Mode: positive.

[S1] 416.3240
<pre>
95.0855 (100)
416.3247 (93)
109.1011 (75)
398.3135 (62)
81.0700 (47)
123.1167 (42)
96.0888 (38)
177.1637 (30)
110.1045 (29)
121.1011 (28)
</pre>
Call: Composition C27H43O3+; not identified further. The selected precursor is its M+1 isotope peak. (p = 0.97). It comes off at 460 s.

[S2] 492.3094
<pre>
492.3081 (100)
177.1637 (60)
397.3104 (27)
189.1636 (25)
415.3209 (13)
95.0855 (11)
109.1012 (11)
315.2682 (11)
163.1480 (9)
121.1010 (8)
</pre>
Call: Ranked ion formulas (unconfirmed): C31H42NO4+, score 0.53; C24H47NO7P+, score 0.46. If right, neutral C31H41NO4, [M+H]+. If C31H42NO4+: main product ions: 315.2682 C22H35O+, 189.1636 C14H21+, 177.1637 C13H21+, 163.1480 C12H19+, 109.1012 C8H13+, 95.0855 C7H11+. It comes off at 464 s.

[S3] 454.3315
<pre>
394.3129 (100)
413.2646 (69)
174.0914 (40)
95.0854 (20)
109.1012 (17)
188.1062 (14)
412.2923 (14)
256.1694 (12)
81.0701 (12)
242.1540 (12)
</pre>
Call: Composition C29H44NO3+; not identified further. It comes off at 463 s.

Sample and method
Source given for the study: environmental samples
MS platform: Q Exactive
Study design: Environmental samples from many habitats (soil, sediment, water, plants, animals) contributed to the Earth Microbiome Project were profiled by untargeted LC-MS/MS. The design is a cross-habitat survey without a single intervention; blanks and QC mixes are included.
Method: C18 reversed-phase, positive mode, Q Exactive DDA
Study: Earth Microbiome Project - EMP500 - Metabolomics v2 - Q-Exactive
